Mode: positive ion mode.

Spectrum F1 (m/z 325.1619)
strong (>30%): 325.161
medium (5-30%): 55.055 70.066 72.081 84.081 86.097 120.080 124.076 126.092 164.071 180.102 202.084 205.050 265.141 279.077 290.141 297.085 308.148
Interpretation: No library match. No confident formula. Neutral losses: C2H4O2 to 265.141. Fragments with one fitting formula: 126.092 C7H12NO+, 124.076 C7H10NO+, 120.080 C8H10N+, 86.097 C5H12N+, 84.081 C5H10N+, 72.081 C4H10N+, 70.066 C4H8N+, 55.055 C4H7+. Retention 2.9 min.

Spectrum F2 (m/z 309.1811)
strong (>30%): 83.086 [C6H11+] 126.092 [C7H12NO+] 166.086 [C9H12NO2+] 291.170 [C16H23N2O3+ (loss of H2O)]
medium (5-30%): 55.055 [C4H7+] 309.179 [precursor]
weak (<5%): 69.070 70.066 81.071 84.082 86.097 95.086 96.045 124.076 138.092 184.097 [C9H14NO3+] 263.176
Interpretation: Best ion formula, uncertain: C16H25N2O4+. This scan alone may not settle the call. Estimated probability 0.87. Retention 3.0 min.

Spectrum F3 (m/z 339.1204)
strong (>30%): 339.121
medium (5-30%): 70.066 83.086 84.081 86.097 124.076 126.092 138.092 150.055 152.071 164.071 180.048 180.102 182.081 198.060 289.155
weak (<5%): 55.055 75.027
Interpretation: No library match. No confident formula. Fragments with one fitting formula: 152.071 C8H10NO2+, 138.092 C8H12NO+, 126.092 C7H12NO+, 124.076 C7H10NO+, 86.097 C5H12N+, 84.081 C5H10N+, 83.086 C6H11+, 70.066 C4H8N+, 55.055 C4H7+. Retention 3.0 min.

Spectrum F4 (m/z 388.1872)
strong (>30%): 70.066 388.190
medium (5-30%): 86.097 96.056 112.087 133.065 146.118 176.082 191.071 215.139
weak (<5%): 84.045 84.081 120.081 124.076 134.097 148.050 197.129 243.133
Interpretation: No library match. Candidate ion formulas, none certain: C20H26N3O5+ (score 0.51, explains 90%). If right, neutral C20H25N3O5, [M+H]+. Under C20H26N3O5+: assigned ions: 215.139 C10H19N2O3+, 191.071 C11H11O3+, 176.082 C9H10N3O+, 148.050 C7H6N3O+, 146.118 C7H16NO2+, 133.065 C9H9O+, 112.087 C5H10N3+, 96.056 C4H6N3+, 86.097 C5H12N+, 84.081 C5H10N+, 70.066 C4H8N+. Retention 3.0 min.

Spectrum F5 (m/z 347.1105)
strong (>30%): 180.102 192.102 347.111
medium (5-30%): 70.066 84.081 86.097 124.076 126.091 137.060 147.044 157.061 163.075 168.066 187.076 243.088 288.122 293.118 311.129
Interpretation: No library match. No confident formula. Fragments with one fitting formula: 168.066 C8H10NO3+, 157.061 C6H9N2O3+, 126.091 C7H12NO+, 124.076 C7H10NO+, 86.097 C5H12N+, 84.081 C5H10N+, 70.066 C4H8N+. Retention 3.0 min.

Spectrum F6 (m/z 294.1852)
strong (>30%): 231.117 [C18H15+ (loss of C2H9NO)] 276.175 [C20H22N+ (loss of H2O)]
medium (5-30%): 58.066 [C3H8N+ dimethyliminium] 84.081 [C5H10N+] 168.102 169.105 191.086 [C15H11+] 205.101 [C16H13+ (loss of C4H11NO)] 216.093 [C17H12+•] 252.074 294.185 [precursor]
weak (<5%): 108.081 115.054 117.070 124.076 193.102 215.086 229.102
Interpretation: Likely E-10-Hydroxyamitriptyline, CN(C)CCC=C1c2ccccc2CC(O)c2ccccc21 (C20H23NO, [M+H]+). Likely class: Dibenzocycloheptenes. Estimated probability 0.71. Retention 3.0 min.
Structure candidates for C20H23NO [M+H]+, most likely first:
- E-10-Hydroxyamitriptyline, CN(C)CCC=C1c2ccccc2CC(O)c2ccccc21, p=0.71
- CN(C)CCCC1(O)c2ccccc2C=Cc2ccccc21, p=0.05
- none of these, p=0.24

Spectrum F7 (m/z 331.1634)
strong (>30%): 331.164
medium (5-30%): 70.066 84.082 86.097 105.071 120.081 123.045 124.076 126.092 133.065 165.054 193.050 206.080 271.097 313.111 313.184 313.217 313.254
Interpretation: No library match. No confident formula. Fragments with one fitting formula: 126.092 C7H12NO+, 124.076 C7H10NO+, 123.045 C7H7O2+, 120.081 C8H10N+, 86.097 C5H12N+, 84.082 C5H10N+. Retention 3.0 min.

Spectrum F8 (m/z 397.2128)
strong (>30%): 272.128 [C16H18NO3+]
medium (5-30%): 70.066 [C4H8N+] 83.086 [C6H11+] 84.081 [C5H10N+] 86.097 [C5H12N+] 126.091 [C7H12NO+] 254.187
weak (<5%): 55.055 72.082 116.071 120.081 124.076 141.102 150.091 166.087 171.113 180.102 209.166
Interpretation: Best ion formula, uncertain: C23H29N2O4+. Estimated probability 0.67. Retention 3.0 min.

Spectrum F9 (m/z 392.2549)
strong (>30%): 86.097 [C5H12N+] 120.081 [C8H10N+]
medium (5-30%): 199.181 [C11H23N2O+] 227.176 [C12H23N2O2+] 233.165 [C14H21N2O+] 279.170 [C15H23N2O3+]
weak (<5%): 69.071 70.066 84.082 89.060 124.076 133.087 136.077 149.024 166.086 [C9H12NO2+] 180.102 261.160 [C15H21N2O2+] 267.137
Interpretation: [M+H]+ of C21H33N3O4; a weak lead is Leu-Leu-Phe, CC(C)CC(N)C(=O)NC(CC(C)C)C(=O)NC(Cc1ccccc1)C(=O)O or something close to it. Likely class: Polypeptides. Estimated probability 0.52. Retention 3.0 min.
Structure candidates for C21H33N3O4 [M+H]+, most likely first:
- Leu-Leu-Phe, CC(C)CC(N)C(=O)NC(CC(C)C)C(=O)NC(Cc1ccccc1)C(=O)O, p=0.21
- Ile-Leu-Phe, CCC(C)C(N)C(=O)NC(CC(C)C)C(=O)NC(Cc1ccccc1)C(=O)O, p=0.05
- Leu-Ile-Phe, CCC(C)C(NC(=O)C(N)CC(C)C)C(=O)NC(Cc1ccccc1)C(=O)O, p=0.05
- Ile-Ile-Phe, CCC(C)C(N)C(=O)NC(C(=O)NC(Cc1ccccc1)C(=O)O)C(C)CC, p=0.04
- none of these, p=0.65

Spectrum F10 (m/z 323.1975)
strong (>30%): 108.081 [C7H10N+] 168.102 [C9H14NO2+]
medium (5-30%): 84.081 [C5H10N+] 150.092 [C9H12NO+] 156.102 [C8H14NO2+] 166.086 [C9H12NO2+] 180.102 [C10H14NO2+] 305.185
weak (<5%): 70.066 86.097 93.070 110.061 120.081 124.076 126.092 138.091 198.113 245.165 [C15H21N2O+ (loss of C2H6O3)]
Interpretation: Best ion formula, uncertain: C17H27N2O4+. Estimated probability 0.64. Retention 3.0 min.

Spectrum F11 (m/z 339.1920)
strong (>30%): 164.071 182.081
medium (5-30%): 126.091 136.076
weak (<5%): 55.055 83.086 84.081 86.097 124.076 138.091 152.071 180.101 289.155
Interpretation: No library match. Candidate ion formulas, none certain: C17H27N2O5+ (score 0.50, explains 97%). Fragments with one fitting formula: 136.076 C8H10NO+, 126.091 C7H12NO+. Retention 3.0 min.

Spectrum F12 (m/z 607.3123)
strong (>30%): 343.165 [C19H23N2O4+]
medium (5-30%): 70.066 [C4H8N+] 72.081 [C4H10N+] 86.097 [C5H12N+] 120.081 [C8H10N+] 180.102 [C10H14NO2+] 464.217 [C26H30N3O5+] 607.310 [precursor]
weak (<5%): 84.045 84.081 [C5H10N+] 89.060 116.071 129.102 136.076 164.071 [C9H10NO2+] 166.086 244.128 466.230
Interpretation: Likely formula C33H42N4O7 ([M+H]+, ion C33H43N4O7+). Likely class: Tetrapyrroles and derivatives. This scan alone may not settle the call. Estimated probability 0.78. Retention 3.0 min.

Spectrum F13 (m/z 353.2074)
strong (>30%): 170.118 [C9H16NO2+] 353.206 [precursor]
medium (5-30%): 70.066 [C4H8N+] 84.081 [C5H10N+] 86.097 [C5H12N+] 95.086 [C7H11+] 110.060 [C6H8NO+] 120.081 [C8H10N+] 124.076 [C7H10NO+] 127.112 [C8H15O+] 138.092 [C8H12NO+] 140.107 [C8H14NO+] 164.071 [C9H10NO2+] 184.097 [C9H14NO3+] 196.097 [C10H14NO3+] 210.112 [C11H16NO3+] 211.097 [C11H15O4+] 335.197 [C18H27N2O4+ (loss of H2O)]
Interpretation: Best ion formula, uncertain: C18H29N2O5+. This scan alone may not settle the call. Estimated probability 0.81. Retention 3.0 min.

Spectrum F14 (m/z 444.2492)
strong (>30%): 86.097 [C5H12N+] 301.155 [C17H21N2O3+] 444.251 [precursor]
medium (5-30%): 70.066 [C4H8N+] 72.082 [C4H10N+] 84.082 [C5H10N+] 124.076 [C7H10NO+] 126.092 [C7H12NO+] 152.070 [C8H10NO2+] 166.087 [C9H12NO2+] 168.103 [C9H14NO2+] 180.048 198.058 229.134 [C14H17N2O+] 283.144 [C17H19N2O2+] 319.128 319.164 426.239 [C24H32N3O4+ (loss of H2O)]
Interpretation: Best ion formula, uncertain: C24H34N3O5+. Estimated probability 0.82. Retention 3.1 min.

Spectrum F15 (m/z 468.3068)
strong (>30%): 110.072 [C5H8N3+] 156.077 [C6H10N3O2+]
medium (5-30%): 70.066 [C4H8N+] 72.081 [C4H10N+] 84.081 [C5H10N+] 86.097 [C5H12N+] 120.081 [C8H10N+] 343.165 344.172 450.295 [C24H40N3O5+ (loss of H2O)] 468.309 [precursor]
weak (<5%): 95.061 124.076 278.187 327.132 350.207 404.290 [C23H38N3O3+ (loss of CH2O2 + H2O)] 422.299
Interpretation: Likely formula C24H41N3O6 ([M+H]+, ion C24H42N3O6+). This scan alone may not settle the call. Estimated probability 0.72. Retention 3.1 min.

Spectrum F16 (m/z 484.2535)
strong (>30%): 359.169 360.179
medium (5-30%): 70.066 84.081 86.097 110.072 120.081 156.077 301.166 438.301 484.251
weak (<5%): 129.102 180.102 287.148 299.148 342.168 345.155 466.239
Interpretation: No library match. No confident formula. Fragments with one fitting formula: 156.077 C6H10N3O2+, 120.081 C8H10N+, 110.072 C5H8N3+, 86.097 C5H12N+, 84.081 C5H10N+, 70.066 C4H8N+. Retention 3.1 min.

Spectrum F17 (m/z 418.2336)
strong (>30%): 206.117 [C12H16NO2+] 220.133 [C13H18NO2+] 222.087 [C10H12N3O3+] 232.133 [C14H18NO2+] 249.160 [C14H21N2O2+] 293.150 [C15H21N2O4+]
medium (5-30%): 56.050 [C3H6N+] 70.066 [C4H8N+] 84.082 [C5H10N+] 86.097 [C5H12N+] 120.081 [C8H10N+] 126.092 [C7H12NO+] 166.086 [C9H12NO2+] 180.102 [C10H14NO2+] 194.056 [C8H8N3O3+] 194.117 [C11H16NO2+] 291.171 [C16H23N2O3+] 418.236 [precursor]
Interpretation: Best ion formula, uncertain: C22H32N3O5+. Estimated probability 0.56. Retention 3.1 min.

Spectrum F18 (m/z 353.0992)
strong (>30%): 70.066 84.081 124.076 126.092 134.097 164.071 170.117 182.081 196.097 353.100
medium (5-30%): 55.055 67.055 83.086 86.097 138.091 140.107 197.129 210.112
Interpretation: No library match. Candidate ion formulas, none certain: C16H21N2O3S2+ (score 0.09, explains 91%). Fragments with one fitting formula: 140.107 C8H14NO+, 134.097 C9H12N+, 126.092 C7H12NO+, 124.076 C7H10NO+, 86.097 C5H12N+, 84.081 C5H10N+, 83.086 C6H11+, 70.066 C4H8N+, 67.055 C5H7+, 55.055 C4H7+. Retention 3.1 min.

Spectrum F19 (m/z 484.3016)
strong (>30%): 110.072 [C5H8N3+] 156.077 [C6H10N3O2+] 360.179 484.305 [precursor]
medium (5-30%): 70.066 [C4H8N+] 72.082 [C4H10N+] 84.082 [C5H10N+] 86.097 [C5H12N+] 95.061 [C5H7N2+] 112.088 [C5H10N3+] 120.081 [C8H10N+] 166.087 [C9H12NO2+] 359.163 420.288 [C23H38N3O4+ (loss of CH2O2 + H2O)] 438.296 [C23H40N3O5+ (loss of CH2O2)]
weak (<5%): 83.086 [C6H11+] 180.103 [C10H14NO2+] 466.294 [C24H40N3O6+ (loss of H2O)]
Interpretation: Best ion formula, uncertain: C24H42N3O7+. Estimated probability 0.55. Retention 3.1 min.

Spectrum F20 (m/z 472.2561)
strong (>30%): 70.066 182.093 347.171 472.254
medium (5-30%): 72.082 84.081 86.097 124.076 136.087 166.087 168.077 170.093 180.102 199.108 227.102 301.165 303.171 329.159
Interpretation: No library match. No confident formula. Fragments with one fitting formula: 170.093 C7H12N3O2+, 168.077 C7H10N3O2+, 166.087 C9H12NO2+, 136.087 C7H10N3+, 124.076 C7H10NO+, 86.097 C5H12N+, 84.081 C5H10N+, 72.082 C4H10N+, 70.066 C4H8N+. Retention 3.1 min.

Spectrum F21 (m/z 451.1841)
strong (>30%): 86.097 [C5H12N+] 350.175 379.189 407.196 [C23H24N6Na+ (loss of CO2)]
medium (5-30%): 70.066 [C4H8N+] 72.081 [C4H10N+] 84.081 [C5H10N+] 120.081 [C8H10N+] 127.087 [C6H11N2O+] 159.092 [C10H11N2+] 188.070 [C11H10NO2+] 208.096 [C9H12N4O2+•] 209.098 [C15H13O+] 219.150 [C13H19N2O+] 229.073 258.162 308.113 [C14H15N5NaO2+] 326.121
Interpretation: Best ion formula, uncertain: C24H24N6NaO2+. Another ion of the same compound would help confirm this. Estimated probability 0.59. Retention 3.1 min.

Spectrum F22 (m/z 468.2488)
strong (>30%): 344.173 [C19H24N2O4+•]
medium (5-30%): 110.072 [C5H8N3+] 156.077 [C6H10N3O2+] 285.160 [C17H21N2O2+] 343.165 [C19H23N2O4+] 468.250 [precursor]
weak (<5%): 86.096 121.089 179.094 180.102 211.123 212.131 225.139 271.144 283.144
Interpretation: Best ion formula, uncertain: C26H34N3O5+. May be an in-source fragment. Estimated probability 0.62. Retention 3.1 min.

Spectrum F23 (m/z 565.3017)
strong (>30%): 70.066 [C4H8N+] 86.097 [C5H12N+] 271.144 [C16H19N2O2+] 272.152 [C16H20N2O2+•] 565.297 [precursor]
medium (5-30%): 72.082 [C4H10N+] 84.045 [C4H6NO+] 84.081 [C5H10N+] 102.056 [C4H8NO2+] 120.081 [C8H10N+] 124.076 [C7H10NO+] 129.103 [C6H13N2O+] 136.075 [C8H10NO+] 166.086 [C9H12NO2+] 180.102 [C10H14NO2+] 215.140 [C10H19N2O3+] 397.233 [C20H33N2O6+] 440.222 [C29H30NO3+]
Interpretation: Best ion formula, uncertain: C31H41N4O6+. Estimated probability 0.58. Retention 3.2 min.

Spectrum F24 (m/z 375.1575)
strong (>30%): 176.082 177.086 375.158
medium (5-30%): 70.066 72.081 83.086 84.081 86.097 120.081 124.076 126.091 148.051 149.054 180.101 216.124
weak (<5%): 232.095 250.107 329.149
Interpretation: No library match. No confident formula. Fragments with one fitting formula: 126.091 C7H12NO+, 124.076 C7H10NO+, 120.081 C8H10N+, 86.097 C5H12N+, 84.081 C5H10N+, 83.086 C6H11+, 72.081 C4H10N+, 70.066 C4H8N+. Retention 3.2 min.

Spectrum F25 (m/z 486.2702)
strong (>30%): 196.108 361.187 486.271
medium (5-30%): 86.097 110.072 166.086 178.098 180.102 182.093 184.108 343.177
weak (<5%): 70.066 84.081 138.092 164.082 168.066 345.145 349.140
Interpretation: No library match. No confident formula. Fragments with one fitting formula: 110.072 C5H8N3+, 86.097 C5H12N+. Retention 3.2 min.

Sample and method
Organism: Homo sapiens
Mass spectrometer: Q Exactive
Run details: clinical group: rheumatoid arthritis; method: C18 reverse phase, ESI positive, Q Exactive; extract: methanol-water (1:1); treatment: anti-inflammatory diet; material: feces; time: visit T2
Project: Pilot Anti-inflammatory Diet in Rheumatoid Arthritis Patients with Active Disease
